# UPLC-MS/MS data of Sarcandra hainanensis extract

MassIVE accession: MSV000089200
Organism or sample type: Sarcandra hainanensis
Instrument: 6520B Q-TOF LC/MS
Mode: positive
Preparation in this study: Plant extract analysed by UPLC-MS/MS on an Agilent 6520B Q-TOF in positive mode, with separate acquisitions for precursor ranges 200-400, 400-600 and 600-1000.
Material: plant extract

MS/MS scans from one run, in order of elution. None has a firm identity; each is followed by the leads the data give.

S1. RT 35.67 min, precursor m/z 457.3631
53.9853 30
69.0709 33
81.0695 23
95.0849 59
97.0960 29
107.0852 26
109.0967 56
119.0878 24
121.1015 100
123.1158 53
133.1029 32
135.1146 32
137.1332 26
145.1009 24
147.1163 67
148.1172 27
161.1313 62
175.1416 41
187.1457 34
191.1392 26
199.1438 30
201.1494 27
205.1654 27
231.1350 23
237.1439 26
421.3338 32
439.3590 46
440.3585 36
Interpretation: The ion is C30H49O3+.

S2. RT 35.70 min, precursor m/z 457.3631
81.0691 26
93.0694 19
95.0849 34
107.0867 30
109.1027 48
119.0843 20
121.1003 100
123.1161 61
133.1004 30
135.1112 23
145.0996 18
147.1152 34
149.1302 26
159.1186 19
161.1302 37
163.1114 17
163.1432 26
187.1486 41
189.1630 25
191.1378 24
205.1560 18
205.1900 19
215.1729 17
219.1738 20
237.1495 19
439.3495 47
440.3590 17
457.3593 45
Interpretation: The ion is C30H49O3+.

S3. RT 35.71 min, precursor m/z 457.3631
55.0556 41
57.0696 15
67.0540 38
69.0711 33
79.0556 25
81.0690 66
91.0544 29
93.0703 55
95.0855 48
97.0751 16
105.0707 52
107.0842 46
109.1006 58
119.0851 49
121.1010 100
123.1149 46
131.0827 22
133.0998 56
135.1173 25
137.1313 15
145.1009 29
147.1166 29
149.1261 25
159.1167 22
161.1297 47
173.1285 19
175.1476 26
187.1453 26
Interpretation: The ion is C30H49O3+. A better scan would help confirm this. (p = 0.92).
Fragment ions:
- m/z 57.0696 C4H9+
- m/z 67.0540 C5H7+
- m/z 81.0690 C6H9+
- m/z 91.0544 C7H7+
- m/z 93.0703 C7H9+
- m/z 95.0855 C7H11+
- m/z 107.0842 C8H11+
- m/z 109.1006 C8H13+
- m/z 119.0851 C9H11+
- m/z 121.1010 C9H13+
- m/z 133.0998 C10H13+
- m/z 135.1173 C10H15+
- m/z 137.1313 C10H17+
- m/z 145.1009 C11H13+
- m/z 147.1166 C11H15+
- m/z 159.1167 C12H15+
- m/z 175.1476 C13H19+

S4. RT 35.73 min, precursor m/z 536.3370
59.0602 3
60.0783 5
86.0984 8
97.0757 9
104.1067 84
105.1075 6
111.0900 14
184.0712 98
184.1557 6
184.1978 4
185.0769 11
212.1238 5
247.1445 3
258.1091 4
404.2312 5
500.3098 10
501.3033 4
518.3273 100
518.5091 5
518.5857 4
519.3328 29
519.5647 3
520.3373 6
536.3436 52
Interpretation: Losses from the precursor: H2O to 518.3273. Small ions: 104.1067 C5H14NO+, 97.0757 C5H9N2+. Formula: undetermined. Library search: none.

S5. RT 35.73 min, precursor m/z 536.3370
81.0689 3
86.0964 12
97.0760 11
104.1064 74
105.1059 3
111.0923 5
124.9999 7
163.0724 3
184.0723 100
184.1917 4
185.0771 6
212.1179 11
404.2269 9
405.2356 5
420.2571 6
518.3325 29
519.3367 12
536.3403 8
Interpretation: Small ions: 104.1064 C5H14NO+, 97.0760 C5H9N2+, 86.0964 C5H12N+. Formula: undetermined. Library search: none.

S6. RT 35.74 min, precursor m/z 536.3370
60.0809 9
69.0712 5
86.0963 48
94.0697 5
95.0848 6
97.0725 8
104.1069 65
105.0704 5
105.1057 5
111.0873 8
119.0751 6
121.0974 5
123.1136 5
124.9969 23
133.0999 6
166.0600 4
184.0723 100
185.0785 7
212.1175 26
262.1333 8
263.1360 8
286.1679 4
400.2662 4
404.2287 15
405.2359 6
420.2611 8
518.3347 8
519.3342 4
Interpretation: Small ions: 105.0704 C8H9+, 104.1069 C5H14NO+, 95.0848 C7H11+, 86.0963 C5H12N+, 60.0809 C3H10N+. Formula: undetermined. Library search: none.

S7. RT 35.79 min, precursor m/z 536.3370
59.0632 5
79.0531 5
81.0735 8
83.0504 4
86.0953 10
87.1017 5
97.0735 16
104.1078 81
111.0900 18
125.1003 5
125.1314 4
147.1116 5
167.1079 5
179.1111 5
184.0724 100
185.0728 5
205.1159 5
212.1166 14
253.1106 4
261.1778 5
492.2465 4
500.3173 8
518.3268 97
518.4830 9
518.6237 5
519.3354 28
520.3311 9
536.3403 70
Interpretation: Losses from the precursor: H2O to 518.3268. Small ions: 147.1116 C6H15N2O2+, 86.0953 C5H12N+. Formula: undetermined. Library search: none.

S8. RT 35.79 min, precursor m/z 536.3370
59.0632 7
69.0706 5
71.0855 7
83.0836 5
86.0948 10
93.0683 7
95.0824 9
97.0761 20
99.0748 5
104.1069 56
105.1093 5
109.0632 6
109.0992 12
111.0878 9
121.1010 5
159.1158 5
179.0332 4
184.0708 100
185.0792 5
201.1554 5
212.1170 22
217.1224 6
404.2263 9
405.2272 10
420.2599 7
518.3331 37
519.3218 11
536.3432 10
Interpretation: Small ions: 104.1069 C5H14NO+, 97.0761 C5H9N2+, 86.0948 C5H12N+, 71.0855 C5H11+, 69.0706 C5H9+. Formula: undetermined. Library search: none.

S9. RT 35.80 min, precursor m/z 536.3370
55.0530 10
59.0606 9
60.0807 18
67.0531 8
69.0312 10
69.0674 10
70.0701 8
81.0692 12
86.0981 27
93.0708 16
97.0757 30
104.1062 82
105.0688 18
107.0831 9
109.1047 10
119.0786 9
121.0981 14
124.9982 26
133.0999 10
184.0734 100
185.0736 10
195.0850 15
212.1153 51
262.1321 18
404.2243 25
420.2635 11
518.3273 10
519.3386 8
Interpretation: Losses from the precursor: H2O to 518.3273. Small ions: 104.1062 C5H14NO+, 97.0757 C5H9N2+, 81.0692 C6H9+, 60.0807 C3H10N+, 59.0606 C2H7N2+, 55.0530 C4H7+. Formula: undetermined. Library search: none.

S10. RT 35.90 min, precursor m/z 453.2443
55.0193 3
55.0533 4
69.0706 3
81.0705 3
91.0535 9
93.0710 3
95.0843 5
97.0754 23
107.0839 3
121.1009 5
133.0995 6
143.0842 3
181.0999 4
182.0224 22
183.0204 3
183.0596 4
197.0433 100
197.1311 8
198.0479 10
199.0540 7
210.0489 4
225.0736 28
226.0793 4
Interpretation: Small ions: 97.0754 C5H9N2+, 91.0535 C7H7+. Formula: undetermined. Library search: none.

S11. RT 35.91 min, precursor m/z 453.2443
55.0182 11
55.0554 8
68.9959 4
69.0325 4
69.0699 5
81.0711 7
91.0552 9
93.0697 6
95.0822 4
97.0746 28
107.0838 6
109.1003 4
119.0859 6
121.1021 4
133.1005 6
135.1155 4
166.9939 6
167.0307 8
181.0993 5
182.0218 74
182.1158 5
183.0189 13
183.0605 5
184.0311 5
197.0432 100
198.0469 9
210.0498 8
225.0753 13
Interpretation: Small ions: 133.1005 C10H13+, 119.0859 C9H11+, 93.0697 C7H9+, 69.0699 C5H9+, 55.0182 C3H3O+. Formula: undetermined. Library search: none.

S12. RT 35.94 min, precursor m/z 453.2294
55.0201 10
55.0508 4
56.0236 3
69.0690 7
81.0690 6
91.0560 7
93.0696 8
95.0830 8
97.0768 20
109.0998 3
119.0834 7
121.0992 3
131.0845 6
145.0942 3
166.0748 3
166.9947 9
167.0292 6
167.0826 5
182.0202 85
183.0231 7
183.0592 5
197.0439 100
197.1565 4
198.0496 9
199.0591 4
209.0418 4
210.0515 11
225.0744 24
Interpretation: Small ions: 131.0845 C10H11+, 97.0768 C5H9N2+, 93.0696 C7H9+, 81.0690 C6H9+, 69.0690 C5H9+. Formula: undetermined. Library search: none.

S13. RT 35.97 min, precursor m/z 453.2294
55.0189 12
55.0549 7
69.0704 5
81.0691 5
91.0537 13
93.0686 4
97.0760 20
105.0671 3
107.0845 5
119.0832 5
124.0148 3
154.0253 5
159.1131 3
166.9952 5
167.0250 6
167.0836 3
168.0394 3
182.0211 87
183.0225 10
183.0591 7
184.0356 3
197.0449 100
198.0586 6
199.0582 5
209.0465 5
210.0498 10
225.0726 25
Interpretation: Small ions: 97.0760 C5H9N2+, 91.0537 C7H7+, 81.0691 C6H9+, 69.0704 C5H9+, 55.0549 C4H7+. Formula: undetermined. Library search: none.

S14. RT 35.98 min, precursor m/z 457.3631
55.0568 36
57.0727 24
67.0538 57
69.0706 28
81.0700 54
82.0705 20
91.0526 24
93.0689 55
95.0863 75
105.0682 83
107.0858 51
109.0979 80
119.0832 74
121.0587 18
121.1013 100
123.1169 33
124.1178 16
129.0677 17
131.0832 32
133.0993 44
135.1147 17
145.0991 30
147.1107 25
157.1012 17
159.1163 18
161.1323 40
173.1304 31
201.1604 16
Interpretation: Tentative composition C30H49O3+. Class: Prenol lipids. (p = 0.85).
Fragment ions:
- m/z 67.0538 C5H7+
- m/z 69.0706 C5H9+
- m/z 81.0700 C6H9+
- m/z 91.0526 C7H7+
- m/z 93.0689 C7H9+
- m/z 95.0863 C7H11+
- m/z 105.0682 C8H9+
- m/z 107.0858 C8H11+
- m/z 121.1013 C9H13+
- m/z 123.1169 C9H15+
- m/z 133.0993 C10H13+
- m/z 157.1012 C12H13+
- m/z 159.1163 C12H15+
- m/z 161.1323 C12H17+
- m/z 173.1304 C13H17+

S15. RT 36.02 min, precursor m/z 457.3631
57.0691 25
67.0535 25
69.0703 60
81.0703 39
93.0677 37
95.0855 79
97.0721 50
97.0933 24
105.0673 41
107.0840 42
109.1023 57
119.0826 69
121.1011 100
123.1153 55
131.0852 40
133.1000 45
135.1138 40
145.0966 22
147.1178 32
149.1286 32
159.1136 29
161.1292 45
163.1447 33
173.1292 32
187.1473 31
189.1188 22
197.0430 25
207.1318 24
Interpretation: The ion is C30H49O3+. Some main peaks are unassigned, so the spectrum may be mixed.

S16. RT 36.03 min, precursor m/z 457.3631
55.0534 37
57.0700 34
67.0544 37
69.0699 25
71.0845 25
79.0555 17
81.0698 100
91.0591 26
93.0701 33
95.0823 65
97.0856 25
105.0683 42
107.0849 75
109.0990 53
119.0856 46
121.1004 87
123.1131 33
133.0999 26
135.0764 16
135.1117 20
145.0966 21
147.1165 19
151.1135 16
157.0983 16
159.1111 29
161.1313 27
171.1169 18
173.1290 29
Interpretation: Small ions: 171.1169 C13H15+, 161.1313 C12H17+, 147.1165 C11H15+, 135.1117 C5H15N2O2+, 121.1004 C9H13+, 119.0856 C9H11+, 107.0849 C8H11+, 93.0701 C7H9+, 81.0698 C6H9+, 71.0845 C5H11+, 69.0699 C5H9+, 67.0544 C5H7+, 57.0700 C4H9+, 55.0534 C4H7+. Formula: undetermined. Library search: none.

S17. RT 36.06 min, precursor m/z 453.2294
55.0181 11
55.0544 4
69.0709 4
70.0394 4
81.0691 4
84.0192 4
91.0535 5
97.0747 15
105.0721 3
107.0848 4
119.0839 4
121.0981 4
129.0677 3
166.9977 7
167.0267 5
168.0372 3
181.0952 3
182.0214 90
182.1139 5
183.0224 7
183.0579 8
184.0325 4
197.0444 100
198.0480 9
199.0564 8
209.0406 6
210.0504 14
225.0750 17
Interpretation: Small ions: 91.0535 C7H7+, 55.0181 C3H3O+. Formula: undetermined. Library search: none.

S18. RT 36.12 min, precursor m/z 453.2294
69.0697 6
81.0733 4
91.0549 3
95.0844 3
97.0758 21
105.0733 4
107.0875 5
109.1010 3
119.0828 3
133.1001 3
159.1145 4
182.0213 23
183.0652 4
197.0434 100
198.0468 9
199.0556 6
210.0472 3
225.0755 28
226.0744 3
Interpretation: Small ions: 97.0758 C5H9N2+, 69.0697 C5H9+. Formula: undetermined. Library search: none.

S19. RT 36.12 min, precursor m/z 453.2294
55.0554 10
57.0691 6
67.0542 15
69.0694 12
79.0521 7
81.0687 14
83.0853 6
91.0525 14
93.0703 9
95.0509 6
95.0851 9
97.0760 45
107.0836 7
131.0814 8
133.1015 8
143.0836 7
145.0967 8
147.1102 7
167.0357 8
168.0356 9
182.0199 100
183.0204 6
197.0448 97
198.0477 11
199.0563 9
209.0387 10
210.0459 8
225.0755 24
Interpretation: Small ions: 133.1015 C10H13+, 97.0760 C5H9N2+, 95.0851 C7H11+, 93.0703 C7H9+, 83.0853 C6H11+, 69.0694 C5H9+, 67.0542 C5H7+, 57.0691 C4H9+. Formula: undetermined. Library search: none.
